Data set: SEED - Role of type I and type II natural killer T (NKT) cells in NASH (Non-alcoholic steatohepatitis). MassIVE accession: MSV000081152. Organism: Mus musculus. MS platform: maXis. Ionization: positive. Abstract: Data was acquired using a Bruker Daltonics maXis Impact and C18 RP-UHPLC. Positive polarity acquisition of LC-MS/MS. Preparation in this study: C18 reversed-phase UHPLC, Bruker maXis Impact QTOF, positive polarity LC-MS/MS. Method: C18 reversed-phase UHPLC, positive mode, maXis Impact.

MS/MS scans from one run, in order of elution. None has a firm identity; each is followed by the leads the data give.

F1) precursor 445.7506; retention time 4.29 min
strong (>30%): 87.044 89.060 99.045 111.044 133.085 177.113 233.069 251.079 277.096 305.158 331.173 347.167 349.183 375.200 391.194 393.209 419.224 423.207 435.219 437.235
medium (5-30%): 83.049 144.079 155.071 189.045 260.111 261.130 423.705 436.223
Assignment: Fragments with one fitting formula: 155.071 C8H11O3+, 99.045 C5H7O2+, 89.060 C4H9O2+, 87.044 C4H7O2+. Possible markers: 89.060 (polyethylene glycol unit).

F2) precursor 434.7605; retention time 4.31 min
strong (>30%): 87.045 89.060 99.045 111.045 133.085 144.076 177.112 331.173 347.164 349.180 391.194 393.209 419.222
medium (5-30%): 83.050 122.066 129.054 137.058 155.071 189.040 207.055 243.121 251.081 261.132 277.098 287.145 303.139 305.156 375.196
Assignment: Fragments with one fitting formula: 144.076 C5H10N3O2+, 111.045 C6H7O2+, 99.045 C5H7O2+, 89.060 C4H9O2+, 87.045 C4H7O2+, 83.050 C5H7O+. Possible markers: 89.060 (polyethylene glycol unit).

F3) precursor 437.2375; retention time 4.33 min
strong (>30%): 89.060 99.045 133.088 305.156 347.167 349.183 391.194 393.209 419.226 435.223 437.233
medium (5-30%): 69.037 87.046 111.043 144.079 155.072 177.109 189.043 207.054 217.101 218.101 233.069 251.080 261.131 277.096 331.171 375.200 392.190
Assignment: Losses from the precursor: H2O to 419.226, C2H6O to 391.194. Fragments with one fitting formula: 99.045 C5H7O2+, 89.060 C4H9O2+. Possible markers: 89.060 (polyethylene glycol unit).

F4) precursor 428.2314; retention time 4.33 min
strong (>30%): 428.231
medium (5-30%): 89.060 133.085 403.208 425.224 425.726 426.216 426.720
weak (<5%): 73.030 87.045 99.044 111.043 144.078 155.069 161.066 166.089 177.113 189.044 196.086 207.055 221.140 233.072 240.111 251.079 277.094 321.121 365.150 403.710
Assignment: Fragments with one fitting formula: 89.060 C4H9O2+, 87.045 C4H7O2+. Possible markers: 89.060 (polyethylene glycol unit).

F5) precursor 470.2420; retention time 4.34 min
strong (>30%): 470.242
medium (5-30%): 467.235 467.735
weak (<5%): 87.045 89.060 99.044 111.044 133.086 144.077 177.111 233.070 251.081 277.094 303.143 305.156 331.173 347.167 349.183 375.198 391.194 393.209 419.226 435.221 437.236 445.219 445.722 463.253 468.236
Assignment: Fragments with one fitting formula: 89.060 C4H9O2+, 87.045 C4H7O2+. Possible markers: 89.060 (polyethylene glycol unit).

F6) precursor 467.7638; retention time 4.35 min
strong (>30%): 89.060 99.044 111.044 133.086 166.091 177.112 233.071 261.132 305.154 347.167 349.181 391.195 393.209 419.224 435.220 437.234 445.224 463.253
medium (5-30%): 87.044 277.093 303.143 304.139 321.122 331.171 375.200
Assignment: Fragments with one fitting formula: 89.060 C4H9O2+, 87.044 C4H7O2+. Possible markers: 89.060 (polyethylene glycol unit).

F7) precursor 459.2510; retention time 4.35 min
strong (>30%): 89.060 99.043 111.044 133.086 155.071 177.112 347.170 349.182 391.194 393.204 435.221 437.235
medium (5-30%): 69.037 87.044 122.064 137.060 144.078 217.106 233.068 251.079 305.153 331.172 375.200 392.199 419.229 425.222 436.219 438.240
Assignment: Fragments with one fitting formula: 155.071 C8H11O3+, 89.060 C4H9O2+, 87.044 C4H7O2+. Possible markers: 89.060 (polyethylene glycol unit).

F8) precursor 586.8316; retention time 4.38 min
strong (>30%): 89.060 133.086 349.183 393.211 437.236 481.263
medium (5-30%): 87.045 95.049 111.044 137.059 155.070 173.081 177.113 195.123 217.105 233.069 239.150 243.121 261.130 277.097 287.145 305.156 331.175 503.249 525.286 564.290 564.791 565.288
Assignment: Fragments with one fitting formula: 89.060 C4H9O2+, 87.045 C4H7O2+. Possible markers: 89.060 (polyethylene glycol unit).

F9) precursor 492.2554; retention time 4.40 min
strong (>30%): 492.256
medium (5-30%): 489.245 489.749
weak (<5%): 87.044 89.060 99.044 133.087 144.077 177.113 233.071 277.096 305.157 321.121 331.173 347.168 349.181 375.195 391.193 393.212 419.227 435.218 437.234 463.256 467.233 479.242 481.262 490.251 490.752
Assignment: Fragments with one fitting formula: 89.060 C4H9O2+, 87.044 C4H7O2+. Possible markers: 89.060 (polyethylene glycol unit).

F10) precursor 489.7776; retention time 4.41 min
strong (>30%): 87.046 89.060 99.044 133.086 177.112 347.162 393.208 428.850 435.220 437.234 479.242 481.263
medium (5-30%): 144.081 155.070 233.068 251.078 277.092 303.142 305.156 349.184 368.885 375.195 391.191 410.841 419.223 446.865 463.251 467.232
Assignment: Fragments with one fitting formula: 144.081 C10H10N+, 89.060 C4H9O2+. Possible markers: 89.060 (polyethylene glycol unit).

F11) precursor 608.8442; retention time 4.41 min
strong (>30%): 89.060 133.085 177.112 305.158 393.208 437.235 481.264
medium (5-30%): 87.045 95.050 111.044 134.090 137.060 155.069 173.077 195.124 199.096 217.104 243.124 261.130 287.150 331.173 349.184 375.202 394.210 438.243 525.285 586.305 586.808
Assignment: Fragments with one fitting formula: 95.050 C6H7O+, 89.060 C4H9O2+, 87.045 C4H7O2+. Possible markers: 89.060 (polyethylene glycol unit).

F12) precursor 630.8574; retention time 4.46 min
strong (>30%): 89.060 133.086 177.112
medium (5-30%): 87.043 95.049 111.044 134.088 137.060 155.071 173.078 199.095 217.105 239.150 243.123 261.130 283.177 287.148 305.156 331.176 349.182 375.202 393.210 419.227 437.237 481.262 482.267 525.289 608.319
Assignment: Fragments with one fitting formula: 89.060 C4H9O2+, 87.043 C4H7O2+. Possible markers: 89.060 (polyethylene glycol unit).

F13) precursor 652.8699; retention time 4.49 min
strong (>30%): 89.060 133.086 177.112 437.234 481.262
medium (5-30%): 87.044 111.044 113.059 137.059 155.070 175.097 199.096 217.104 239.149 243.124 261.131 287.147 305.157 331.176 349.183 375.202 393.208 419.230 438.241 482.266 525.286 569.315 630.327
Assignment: Fragments with one fitting formula: 89.060 C4H9O2+, 87.044 C4H7O2+. Possible markers: 89.060 (polyethylene glycol unit).

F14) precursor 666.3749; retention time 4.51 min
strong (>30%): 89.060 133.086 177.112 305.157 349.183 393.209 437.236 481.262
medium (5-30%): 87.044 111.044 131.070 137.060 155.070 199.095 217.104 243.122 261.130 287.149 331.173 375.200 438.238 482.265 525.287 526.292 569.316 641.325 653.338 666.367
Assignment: Fragments with one fitting formula: 89.060 C4H9O2+, 87.044 C4H7O2+. Possible markers: 89.060 (polyethylene glycol unit).

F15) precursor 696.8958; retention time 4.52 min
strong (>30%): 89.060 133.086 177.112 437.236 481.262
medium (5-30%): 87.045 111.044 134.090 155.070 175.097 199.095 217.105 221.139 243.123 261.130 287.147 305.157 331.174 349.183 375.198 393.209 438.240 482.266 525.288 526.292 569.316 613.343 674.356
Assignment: Fragments with one fitting formula: 89.060 C4H9O2+, 87.045 C4H7O2+. Possible markers: 89.060 (polyethylene glycol unit).

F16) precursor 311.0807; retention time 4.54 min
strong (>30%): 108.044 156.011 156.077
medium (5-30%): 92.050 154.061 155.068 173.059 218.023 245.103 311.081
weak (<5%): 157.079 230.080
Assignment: [M+H]+ of C12H14N4O4S, probably Sulfadimethoxine, COc1cc(NS(=O)(=O)c2ccc(N)cc2)nc(OC)n1. Likely class: Benzene and substituted derivatives. Estimated probability 0.79.
Assigned peaks: 92.050 = C6H6N+; 108.044 = C6H6NO+; 154.061 = C6H8N3O2+; 156.011 = C6H6NO2S+; 156.077 = C6H10N3O2+; 218.023 = C6H8N3O4S+ (loss of C6H7N); 245.103 = C12H13N4O2+ (loss of H2O2S); 311.081 = C12H15N4O4S+ precursor
Structure candidates for C12H14N4O4S [M+H]+, most likely first: Sulfadimethoxine, COc1cc(NS(=O)(=O)c2ccc(N)cc2)nc(OC)n1 (0.79); sulphamoprine, COc1cc(OC)nc(NS(=O)(=O)c2ccc(N)cc2)n1 (0.09); Sulfadoxine, COc1ncnc(NS(=O)(=O)c2ccc(N)cc2)c1OC (0.05); other (0.07)

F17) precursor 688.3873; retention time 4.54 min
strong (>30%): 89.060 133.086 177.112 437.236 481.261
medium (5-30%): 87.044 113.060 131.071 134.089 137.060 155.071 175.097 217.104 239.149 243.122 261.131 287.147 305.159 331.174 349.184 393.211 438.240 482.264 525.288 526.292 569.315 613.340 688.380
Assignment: Fragments with one fitting formula: 155.071 C8H11O3+, 131.071 C6H11O3+, 89.060 C4H9O2+, 87.044 C4H7O2+. Possible markers: 89.060 (polyethylene glycol unit).

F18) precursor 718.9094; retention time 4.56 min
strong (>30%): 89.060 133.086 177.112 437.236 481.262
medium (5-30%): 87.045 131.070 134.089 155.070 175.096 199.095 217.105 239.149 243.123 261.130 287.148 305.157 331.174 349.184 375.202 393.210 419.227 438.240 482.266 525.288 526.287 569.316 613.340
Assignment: Fragments with one fitting formula: 89.060 C4H9O2+, 87.045 C4H7O2+. Possible markers: 89.060 (polyethylene glycol unit).

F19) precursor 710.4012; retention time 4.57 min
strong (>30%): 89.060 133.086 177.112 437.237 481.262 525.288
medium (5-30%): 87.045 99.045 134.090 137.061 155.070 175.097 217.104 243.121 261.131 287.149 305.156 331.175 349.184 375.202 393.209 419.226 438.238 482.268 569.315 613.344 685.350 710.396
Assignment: Fragments with one fitting formula: 99.045 C5H7O2+, 89.060 C4H9O2+, 87.045 C4H7O2+. Possible markers: 89.060 (polyethylene glycol unit).
